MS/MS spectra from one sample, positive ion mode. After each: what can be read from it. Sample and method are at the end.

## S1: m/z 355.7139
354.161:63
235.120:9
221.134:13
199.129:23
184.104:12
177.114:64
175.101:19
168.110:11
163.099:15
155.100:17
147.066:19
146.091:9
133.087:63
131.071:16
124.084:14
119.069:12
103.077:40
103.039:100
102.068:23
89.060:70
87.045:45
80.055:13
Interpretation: Fragments with one fitting formula: 131.071 C6H11O3+, 103.039 C4H7O3+, 89.060 C4H9O2+. Commonly read as 89.060 (polyethylene glycol unit), though other structures fit. Retention time: 186 s.

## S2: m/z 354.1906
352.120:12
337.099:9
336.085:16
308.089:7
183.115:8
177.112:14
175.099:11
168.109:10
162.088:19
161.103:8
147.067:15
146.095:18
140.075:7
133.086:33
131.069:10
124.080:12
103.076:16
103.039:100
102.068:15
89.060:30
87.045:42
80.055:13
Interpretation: Tentative formulas, best first: C18H28NO6+ (score 0.57, explains 66%). If C18H28NO6+: peaks explained: 183.115 C14H15+, 131.069 C6H11O3+, 103.039 C4H7O3+, 89.060 C4H9O2+, 87.045 C4H7O2+. Retention time: 188 s.

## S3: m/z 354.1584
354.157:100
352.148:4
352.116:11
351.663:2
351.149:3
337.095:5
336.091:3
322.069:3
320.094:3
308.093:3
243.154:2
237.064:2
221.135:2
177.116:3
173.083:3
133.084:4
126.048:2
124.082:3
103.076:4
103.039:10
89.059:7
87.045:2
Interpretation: Fragments with one fitting formula: 103.076 C5H11O2+, 103.039 C4H7O3+, 89.059 C4H9O2+, 87.045 C4H7O2+. Commonly read as 89.059 (polyethylene glycol unit), though other structures fit. Retention time: 184 s.

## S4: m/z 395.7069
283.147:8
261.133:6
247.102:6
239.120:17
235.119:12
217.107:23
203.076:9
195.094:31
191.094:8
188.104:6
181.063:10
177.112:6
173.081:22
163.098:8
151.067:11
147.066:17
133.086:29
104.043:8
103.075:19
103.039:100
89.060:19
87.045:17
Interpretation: Fragments with one fitting formula: 103.039 C4H7O3+, 89.060 C4H9O2+. Commonly read as 89.060 (polyethylene glycol unit), though other structures fit. Retention time: 191 s.

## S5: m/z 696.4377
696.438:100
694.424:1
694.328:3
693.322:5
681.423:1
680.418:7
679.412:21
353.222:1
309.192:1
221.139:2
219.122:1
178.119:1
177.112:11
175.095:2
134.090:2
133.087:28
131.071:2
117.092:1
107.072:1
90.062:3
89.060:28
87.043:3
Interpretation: [M+NH4]+ of C30H62O16, probably HO-PEG15-OH, OCCOCCOCCOCCOCCOCCOCCOCCOCCOCCOCCOCCOCCOCCOCCO. Class: Organooxygen compounds. Retention time: 183 s.
Chance of each structure for C30H62O16 [M+NH4]+: HO-PEG15-OH, OCCOCCOCCOCCOCCOCCOCCOCCOCCOCCOCCOCCOCCOCCOCCO: 0.75 | not listed: 0.25
Annotated peaks: 87.043 = C4H7O2+ | 89.060 = C4H9O2+ (piece *CCOCCO) | 117.092 = C6H13O2+ | 131.071 = C6H11O3+ | 175.095 = C8H15O4+ | 679.412 = C30H63O16+ | 696.438 = C30H66NO16+ precursor

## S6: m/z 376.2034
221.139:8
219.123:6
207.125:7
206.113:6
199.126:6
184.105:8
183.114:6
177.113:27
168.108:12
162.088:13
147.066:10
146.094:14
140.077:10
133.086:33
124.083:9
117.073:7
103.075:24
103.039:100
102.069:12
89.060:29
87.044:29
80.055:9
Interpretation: Likely magnesium adduct ion: MgC13H33N2O7Na+. Retention time: 191 s.

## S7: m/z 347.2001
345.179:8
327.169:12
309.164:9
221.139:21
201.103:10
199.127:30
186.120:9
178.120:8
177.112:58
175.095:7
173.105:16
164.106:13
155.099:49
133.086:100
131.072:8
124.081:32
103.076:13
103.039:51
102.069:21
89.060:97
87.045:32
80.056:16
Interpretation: Likely magnesium adduct ion: MgC18H31N2OS+. Retention time: 185 s.

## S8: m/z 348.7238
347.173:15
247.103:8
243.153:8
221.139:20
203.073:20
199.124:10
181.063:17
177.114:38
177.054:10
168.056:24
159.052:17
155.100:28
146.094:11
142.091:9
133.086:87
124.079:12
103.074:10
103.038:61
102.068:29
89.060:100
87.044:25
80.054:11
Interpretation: Fragments with one fitting formula: 103.038 C4H7O3+, 89.060 C4H9O2+, 87.044 C4H7O2+. Commonly read as 89.060 (polyethylene glycol unit), though other structures fit. Retention time: 185 s.

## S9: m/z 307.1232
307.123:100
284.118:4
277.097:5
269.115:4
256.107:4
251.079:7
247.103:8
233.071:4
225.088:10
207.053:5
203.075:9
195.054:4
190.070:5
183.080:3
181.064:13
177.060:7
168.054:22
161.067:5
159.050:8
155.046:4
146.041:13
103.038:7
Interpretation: Fragments with one fitting formula: 103.038 C4H7O3+. Retention time: 175 s.

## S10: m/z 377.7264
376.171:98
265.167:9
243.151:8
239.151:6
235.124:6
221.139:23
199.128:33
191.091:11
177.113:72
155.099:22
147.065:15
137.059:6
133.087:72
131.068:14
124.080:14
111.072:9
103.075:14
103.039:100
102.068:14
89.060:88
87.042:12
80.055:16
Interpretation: Fragments with one fitting formula: 103.075 C5H11O2+, 103.039 C4H7O3+, 89.060 C4H9O2+. Commonly read as 89.060 (polyethylene glycol unit), though other structures fit. Retention time: 189 s.

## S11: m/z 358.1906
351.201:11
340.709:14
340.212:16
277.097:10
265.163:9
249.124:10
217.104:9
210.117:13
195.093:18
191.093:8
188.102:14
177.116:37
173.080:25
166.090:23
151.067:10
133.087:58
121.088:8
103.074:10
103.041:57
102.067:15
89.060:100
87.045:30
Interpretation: Fragments with one fitting formula: 89.060 C4H9O2+, 87.045 C4H7O2+. Commonly read as 89.060 (polyethylene glycol unit), though other structures fit. Retention time: 185 s.

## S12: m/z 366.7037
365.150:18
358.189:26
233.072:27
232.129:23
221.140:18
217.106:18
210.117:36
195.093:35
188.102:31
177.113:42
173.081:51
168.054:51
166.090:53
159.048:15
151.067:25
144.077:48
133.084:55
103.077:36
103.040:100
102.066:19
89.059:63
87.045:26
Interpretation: Fragments with one fitting formula: 103.040 C4H7O3+, 89.059 C4H9O2+, 87.045 C4H7O2+. Commonly read as 89.059 (polyethylene glycol unit), though other structures fit. Retention time: 185 s.

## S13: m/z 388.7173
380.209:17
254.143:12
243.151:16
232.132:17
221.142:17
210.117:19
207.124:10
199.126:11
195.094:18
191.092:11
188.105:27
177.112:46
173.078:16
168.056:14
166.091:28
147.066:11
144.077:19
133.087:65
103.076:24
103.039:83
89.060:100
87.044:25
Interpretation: Fragments with one fitting formula: 103.076 C5H11O2+, 103.039 C4H7O3+, 89.060 C4H9O2+, 87.044 C4H7O2+. Commonly read as 89.060 (polyethylene glycol unit), though other structures fit. Retention time: 190 s.

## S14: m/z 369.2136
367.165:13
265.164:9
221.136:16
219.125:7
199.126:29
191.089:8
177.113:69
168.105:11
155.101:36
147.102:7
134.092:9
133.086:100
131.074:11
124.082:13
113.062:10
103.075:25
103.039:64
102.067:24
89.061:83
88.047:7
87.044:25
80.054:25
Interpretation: Likely magnesium adduct ion: MgC15H36NO5Cl+. Retention time: 190 s.

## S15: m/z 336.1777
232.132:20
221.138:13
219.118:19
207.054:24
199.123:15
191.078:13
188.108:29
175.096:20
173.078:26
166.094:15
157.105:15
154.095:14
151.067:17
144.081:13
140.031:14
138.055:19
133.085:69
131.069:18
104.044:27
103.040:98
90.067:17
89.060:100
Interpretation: Fragments with one fitting formula: 144.081 C10H10N+, 138.055 C7H8NO2+, 89.060 C4H9O2+. Commonly read as 89.060 (polyethylene glycol unit), though other structures fit. Retention time: 182 s.

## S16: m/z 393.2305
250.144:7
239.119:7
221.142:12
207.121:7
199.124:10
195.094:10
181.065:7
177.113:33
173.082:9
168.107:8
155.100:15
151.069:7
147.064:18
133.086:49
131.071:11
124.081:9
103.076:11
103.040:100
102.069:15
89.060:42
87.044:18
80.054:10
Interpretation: Likely magnesium adduct ion: MgC13H36N3O7Na+. Retention time: 192 s.

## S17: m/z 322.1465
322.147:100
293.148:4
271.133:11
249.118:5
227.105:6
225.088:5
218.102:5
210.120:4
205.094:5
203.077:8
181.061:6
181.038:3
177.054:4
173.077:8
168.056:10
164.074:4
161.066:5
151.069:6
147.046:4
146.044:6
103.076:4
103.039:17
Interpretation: Fragments with one fitting formula: 103.076 C5H11O2+, 103.039 C4H7O3+. Retention time: 179 s.

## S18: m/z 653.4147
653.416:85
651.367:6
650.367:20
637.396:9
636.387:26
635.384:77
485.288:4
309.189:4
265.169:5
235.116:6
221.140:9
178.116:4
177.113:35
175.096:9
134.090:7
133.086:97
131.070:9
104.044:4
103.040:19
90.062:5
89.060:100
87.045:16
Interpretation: Fragments with one fitting formula: 103.040 C4H7O3+, 89.060 C4H9O2+. Commonly read as 89.060 (polyethylene glycol unit), though other structures fit. Retention time: 181 s.

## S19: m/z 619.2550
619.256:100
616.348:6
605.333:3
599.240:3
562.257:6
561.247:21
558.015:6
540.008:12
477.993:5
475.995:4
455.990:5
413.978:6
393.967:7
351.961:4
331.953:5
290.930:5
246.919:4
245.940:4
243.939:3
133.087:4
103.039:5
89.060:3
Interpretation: Fragments with one fitting formula: 103.039 C4H7O3+, 89.060 C4H9O2+. Commonly read as 89.060 (polyethylene glycol unit), though other structures fit. Retention time: 176 s.

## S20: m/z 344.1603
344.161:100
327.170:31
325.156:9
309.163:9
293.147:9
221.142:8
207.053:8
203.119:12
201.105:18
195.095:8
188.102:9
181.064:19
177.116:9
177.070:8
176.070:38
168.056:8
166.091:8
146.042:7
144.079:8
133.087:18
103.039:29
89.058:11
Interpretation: Best ion formula, uncertain: C18H22N3O4+. This ion alone may not settle the call. Retention time: 182 s.
Annotated peaks: 103.039 = C4H7O3+ | 168.056 = C10H6N3+ | 176.070 = C10H10NO2+ | 177.070 = C14H9+ | 181.064 = C13H9O+ | 188.102 = C7H14N3O3+ | 203.119 = C12H15N2O+ | 207.053 = C10H9NO4+• | 344.161 = C18H22N3O4+ precursor

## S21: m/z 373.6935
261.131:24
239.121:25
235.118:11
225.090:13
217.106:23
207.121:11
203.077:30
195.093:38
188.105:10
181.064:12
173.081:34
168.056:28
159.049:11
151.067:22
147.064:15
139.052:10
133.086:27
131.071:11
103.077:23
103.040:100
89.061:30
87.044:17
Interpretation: Fragments with one fitting formula: 131.071 C6H11O3+, 103.040 C4H7O3+, 87.044 C4H7O2+. Retention time: 189 s.

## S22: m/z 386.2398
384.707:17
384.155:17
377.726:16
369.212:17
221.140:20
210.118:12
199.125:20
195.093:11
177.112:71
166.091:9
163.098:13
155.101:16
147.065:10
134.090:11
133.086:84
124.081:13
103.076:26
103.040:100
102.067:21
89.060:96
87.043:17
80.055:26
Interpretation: Best ion formula, uncertain: C16H36NO9+. Retention time: 190 s.
Annotated peaks: 87.043 = C4H7O2+ | 89.060 = C4H9O2+ | 103.040 = C4H7O3+ | 103.076 = C5H11O2+ | 147.065 = C6H11O4+ | 163.098 = C10H13NO+• | 369.212 = C16H33O9+

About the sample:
Species: Homo sapiens
Mass spectrometer: maXis
Study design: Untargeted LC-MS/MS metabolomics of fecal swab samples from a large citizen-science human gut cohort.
Material: feces
Extract: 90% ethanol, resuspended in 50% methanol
Clinical group: healthy
Data set: AmericanGut3K dataset
Repository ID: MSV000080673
